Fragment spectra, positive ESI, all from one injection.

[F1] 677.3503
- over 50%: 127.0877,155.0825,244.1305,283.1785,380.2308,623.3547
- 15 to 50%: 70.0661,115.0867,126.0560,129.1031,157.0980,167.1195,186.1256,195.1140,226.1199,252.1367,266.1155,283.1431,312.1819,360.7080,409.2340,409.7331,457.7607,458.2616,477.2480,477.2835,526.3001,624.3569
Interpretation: Low-mass fragments fit 115.0867 C5H11N2O+, 70.0661 C4H8N+. RT 2.9 min.

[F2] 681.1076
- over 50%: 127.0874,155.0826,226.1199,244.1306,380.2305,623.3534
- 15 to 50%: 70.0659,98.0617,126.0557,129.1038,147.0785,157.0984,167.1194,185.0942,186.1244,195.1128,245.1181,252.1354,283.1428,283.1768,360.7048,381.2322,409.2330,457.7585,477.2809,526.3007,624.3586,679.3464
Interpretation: Low-mass fragments fit 129.1038 C6H13N2O+, 98.0617 C5H8NO+, 70.0659 C4H8N+. RT 2.9 min.

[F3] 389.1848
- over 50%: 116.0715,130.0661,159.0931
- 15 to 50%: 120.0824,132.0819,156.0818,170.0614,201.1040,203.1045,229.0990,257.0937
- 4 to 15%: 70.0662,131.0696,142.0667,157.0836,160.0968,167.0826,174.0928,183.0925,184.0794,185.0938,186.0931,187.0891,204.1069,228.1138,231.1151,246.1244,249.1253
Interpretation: [M+H]+ of C19H24N4O5; probably NC(Cc1c[nH]c2ccccc12)C(=O)NC(CO)C(=O)N1CCCC1C(=O)O or a near isomer. Class: Carboxylic acids and derivatives. (p = 0.78). RT 3.0 min.
Chance of each structure for C19H24N4O5 [M+H]+: NC(Cc1c[nH]c2ccccc12)C(=O)NC(CO)C(=O)N1CCCC1C(=O)O, p=78%; other, p=22%

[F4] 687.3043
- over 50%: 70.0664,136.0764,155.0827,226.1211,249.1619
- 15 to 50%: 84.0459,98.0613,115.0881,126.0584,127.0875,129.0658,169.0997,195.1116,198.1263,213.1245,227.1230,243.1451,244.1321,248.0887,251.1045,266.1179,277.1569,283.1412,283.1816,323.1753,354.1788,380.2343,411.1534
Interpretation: C32H43N6O11+; most likely C32H42N6O11 as [M+H]+. No structure assigned. This scan alone may not settle the call. (p = 0.85). RT 3.0 min.
Chance of each structure for C32H42N6O11 [M+H]+: CC(C)CC(NC(=O)C(N)Cc1ccc(O)cc1)C(=O)NC(Cc1ccc(O)cc1)C(=O)NC(CC(=O)O)C(=O)NC(CC(N)=O)C(=O)O, p=30%; CCC(C)C(NC(=O)C(N)Cc1ccc(O)cc1)C(=O)NC(Cc1ccc(O)cc1)C(=O)NC(CC(=O)O)C(=O)NC(CC(N)=O)C(=O)O (in silico), p=4%; other, p=66%

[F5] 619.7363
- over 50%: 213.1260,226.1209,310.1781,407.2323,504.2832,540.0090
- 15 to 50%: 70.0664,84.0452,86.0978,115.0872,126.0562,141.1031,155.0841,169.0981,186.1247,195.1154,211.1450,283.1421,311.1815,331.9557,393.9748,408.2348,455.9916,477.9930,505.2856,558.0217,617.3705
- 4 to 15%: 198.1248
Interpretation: Low-mass fragments fit 115.0872 C5H11N2O+, 86.0978 C5H12N+, 84.0452 C4H6NO+, 70.0664 C4H8N+. RT 3.0 min.

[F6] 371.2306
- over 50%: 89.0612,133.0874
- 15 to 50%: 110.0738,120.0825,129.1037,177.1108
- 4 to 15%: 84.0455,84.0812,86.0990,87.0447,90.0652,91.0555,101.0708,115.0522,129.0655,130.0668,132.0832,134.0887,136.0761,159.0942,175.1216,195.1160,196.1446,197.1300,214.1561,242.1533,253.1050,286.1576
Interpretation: Low-mass fragments fit 130.0668 C9H8N+, 129.1037 C6H13N2O+, 120.0825 C8H10N+, 91.0555 C7H7+, 89.0612 C4H9O2+, 87.0447 C4H7O2+, 84.0812 C5H10N+, 84.0455 C4H6NO+. Candidate ion formulas, none certain: C17H31N4O5+, score 0.11. RT 3.1 min.

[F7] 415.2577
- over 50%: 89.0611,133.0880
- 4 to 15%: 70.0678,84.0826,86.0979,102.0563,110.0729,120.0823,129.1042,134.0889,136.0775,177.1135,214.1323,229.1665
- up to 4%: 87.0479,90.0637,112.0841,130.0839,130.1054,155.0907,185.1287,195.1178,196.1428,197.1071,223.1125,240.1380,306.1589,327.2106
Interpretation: Likely Nonaethylene glycol, OCCOCCOCCOCCOCCOCCOCCOCCOCCO (C18H38O10, [M+H]+). (p = 0.71). RT 3.2 min.
Chance of each structure for C18H38O10 [M+H]+: Nonaethylene glycol, OCCOCCOCCOCCOCCOCCOCCOCCOCCO, p=71%; other, p=29%

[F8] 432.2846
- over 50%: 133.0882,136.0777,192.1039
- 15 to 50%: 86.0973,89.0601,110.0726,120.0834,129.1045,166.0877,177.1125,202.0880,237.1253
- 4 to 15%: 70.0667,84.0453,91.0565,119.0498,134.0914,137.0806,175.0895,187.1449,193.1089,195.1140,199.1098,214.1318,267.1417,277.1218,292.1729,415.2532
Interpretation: Best ion formula, uncertain: C18H42NO10+. (p = 0.76). RT 3.3 min.

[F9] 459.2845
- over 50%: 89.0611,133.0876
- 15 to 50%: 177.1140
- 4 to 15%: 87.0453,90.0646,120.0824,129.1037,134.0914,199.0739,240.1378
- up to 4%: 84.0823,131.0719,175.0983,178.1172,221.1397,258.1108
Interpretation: Low-mass fragments fit 129.1037 C6H13N2O+, 120.0824 C8H10N+, 89.0611 C4H9O2+, 87.0453 C4H7O2+. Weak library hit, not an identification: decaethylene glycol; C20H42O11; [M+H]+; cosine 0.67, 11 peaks. RT 3.3 min.

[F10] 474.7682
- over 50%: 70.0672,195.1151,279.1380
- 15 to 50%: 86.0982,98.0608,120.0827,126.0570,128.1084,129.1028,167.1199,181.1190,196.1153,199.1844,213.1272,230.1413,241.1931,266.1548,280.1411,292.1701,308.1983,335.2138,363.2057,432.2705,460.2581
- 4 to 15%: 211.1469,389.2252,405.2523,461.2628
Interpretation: Low-mass fragments fit 167.1199 C9H15N2O+, 126.0570 C6H8NO2+, 120.0827 C8H10N+, 86.0982 C5H12N+. RT 3.5 min.

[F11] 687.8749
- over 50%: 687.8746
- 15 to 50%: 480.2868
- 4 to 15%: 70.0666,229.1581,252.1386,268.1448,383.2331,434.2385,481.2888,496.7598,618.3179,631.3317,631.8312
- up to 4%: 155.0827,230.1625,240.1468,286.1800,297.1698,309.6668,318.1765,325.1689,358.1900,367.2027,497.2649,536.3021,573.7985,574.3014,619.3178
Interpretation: Low-mass fragments fit 70.0666 C4H8N+. RT 3.5 min.

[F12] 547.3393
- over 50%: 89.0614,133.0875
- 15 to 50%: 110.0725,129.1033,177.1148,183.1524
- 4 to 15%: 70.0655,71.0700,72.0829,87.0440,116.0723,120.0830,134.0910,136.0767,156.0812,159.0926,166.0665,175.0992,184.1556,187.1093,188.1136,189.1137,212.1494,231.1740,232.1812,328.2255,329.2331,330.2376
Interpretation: Low-mass fragments fit 116.0723 C5H10NO2+, 89.0614 C4H9O2+, 87.0440 C4H7O2+, 70.0655 C4H8N+. RT 3.5 min.

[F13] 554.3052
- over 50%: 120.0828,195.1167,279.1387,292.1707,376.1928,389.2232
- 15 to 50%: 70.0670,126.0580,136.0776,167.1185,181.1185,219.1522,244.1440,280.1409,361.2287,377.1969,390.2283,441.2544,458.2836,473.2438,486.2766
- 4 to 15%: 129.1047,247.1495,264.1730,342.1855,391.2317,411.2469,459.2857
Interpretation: Low-mass fragments fit 136.0776 C8H10NO+. RT 3.7 min.

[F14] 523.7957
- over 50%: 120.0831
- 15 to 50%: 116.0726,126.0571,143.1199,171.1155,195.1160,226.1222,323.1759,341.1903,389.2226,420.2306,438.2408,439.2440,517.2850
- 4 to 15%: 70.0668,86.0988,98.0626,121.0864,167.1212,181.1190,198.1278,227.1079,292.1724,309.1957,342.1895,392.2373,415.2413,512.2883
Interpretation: Low-mass fragments fit 143.1199 C7H15N2O+, 116.0726 C5H10NO2+, 70.0668 C4H8N+. RT 3.8 min.

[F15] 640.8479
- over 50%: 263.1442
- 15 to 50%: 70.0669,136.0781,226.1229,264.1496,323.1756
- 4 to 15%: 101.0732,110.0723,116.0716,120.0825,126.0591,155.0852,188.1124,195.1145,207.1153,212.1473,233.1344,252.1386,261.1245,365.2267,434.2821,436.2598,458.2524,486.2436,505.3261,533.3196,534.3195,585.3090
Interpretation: Low-mass fragments fit 120.0825 C8H10N+, 116.0716 C5H10NO2+. RT 4.1 min.

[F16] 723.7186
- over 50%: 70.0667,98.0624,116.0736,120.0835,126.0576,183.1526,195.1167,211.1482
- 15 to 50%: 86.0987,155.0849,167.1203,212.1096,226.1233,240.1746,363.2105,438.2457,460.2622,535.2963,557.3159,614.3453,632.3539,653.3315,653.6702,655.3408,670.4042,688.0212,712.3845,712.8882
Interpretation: Low-mass fragments fit 167.1203 C9H15N2O+, 70.0667 C4H8N+. RT 4.2 min.

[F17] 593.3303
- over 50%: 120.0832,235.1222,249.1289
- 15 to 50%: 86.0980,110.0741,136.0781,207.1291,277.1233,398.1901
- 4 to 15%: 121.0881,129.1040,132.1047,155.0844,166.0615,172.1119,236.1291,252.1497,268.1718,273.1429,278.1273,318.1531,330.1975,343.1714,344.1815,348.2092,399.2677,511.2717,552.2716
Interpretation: Low-mass fragments fit 129.1040 C6H13N2O+, 86.0980 C5H12N+. RT 4.3 min.

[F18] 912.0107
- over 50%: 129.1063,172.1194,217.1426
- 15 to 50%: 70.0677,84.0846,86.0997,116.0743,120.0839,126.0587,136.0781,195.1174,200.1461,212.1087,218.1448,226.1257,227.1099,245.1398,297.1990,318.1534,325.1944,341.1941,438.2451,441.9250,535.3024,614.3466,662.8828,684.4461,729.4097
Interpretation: Low-mass fragments fit 172.1194 C6H14N5O+. RT 4.3 min.

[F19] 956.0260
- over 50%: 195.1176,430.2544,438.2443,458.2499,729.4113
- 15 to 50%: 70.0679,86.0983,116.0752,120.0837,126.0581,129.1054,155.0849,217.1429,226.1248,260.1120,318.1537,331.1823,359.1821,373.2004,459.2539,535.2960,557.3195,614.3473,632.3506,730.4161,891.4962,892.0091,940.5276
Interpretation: Losses from the precursor: CH2O2 + H2O to 892.0091. Low-mass fragments fit 86.0983 C5H12N+. RT 4.4 min.

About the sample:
Species: Homo sapiens
Acquired on: maXis
Preparation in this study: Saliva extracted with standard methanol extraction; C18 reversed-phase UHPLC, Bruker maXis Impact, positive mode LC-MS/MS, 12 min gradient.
Extract: methanol
Material: saliva
Treatment: after tooth brushing
Time: time point 2
Title: SEED - Saliva Metabolomics
